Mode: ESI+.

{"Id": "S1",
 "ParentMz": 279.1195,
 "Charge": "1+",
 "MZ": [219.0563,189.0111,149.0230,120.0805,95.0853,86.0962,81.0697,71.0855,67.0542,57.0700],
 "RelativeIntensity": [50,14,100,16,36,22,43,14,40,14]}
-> Low-mass fragments fit 120.0805 C8H10N+, 95.0853 C7H11+, 86.0962 C5H12N+, 81.0697 C6H9+, 71.0855 C5H11+, 67.0542 C5H7+, 57.0700 C4H9+. RT 5.7 min.

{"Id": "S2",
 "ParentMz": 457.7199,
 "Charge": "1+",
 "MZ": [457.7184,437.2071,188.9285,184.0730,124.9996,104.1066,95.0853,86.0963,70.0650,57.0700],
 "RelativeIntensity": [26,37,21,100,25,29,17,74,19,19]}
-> Low-mass fragments fit 104.1066 C5H14NO+, 95.0853 C7H11+, 86.0963 C5H12N+, 70.0650 C4H8N+, 57.0700 C4H9+. RT 5.8 min.

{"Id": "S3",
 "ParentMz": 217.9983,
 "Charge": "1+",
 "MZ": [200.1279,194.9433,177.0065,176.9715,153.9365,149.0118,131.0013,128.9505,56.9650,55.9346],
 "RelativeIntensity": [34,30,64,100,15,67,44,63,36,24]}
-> Likely iron adduct ion: FeC5H10N2O4+. RT 6.3 min.

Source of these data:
Source: Mus musculus
Instrument: Q Exactive
Stomach position: left
Method: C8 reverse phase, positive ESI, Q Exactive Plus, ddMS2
Material: stomach tissue
Health: uninfected
Time: 89 days
Title: Mice GIMap Stomach Positive
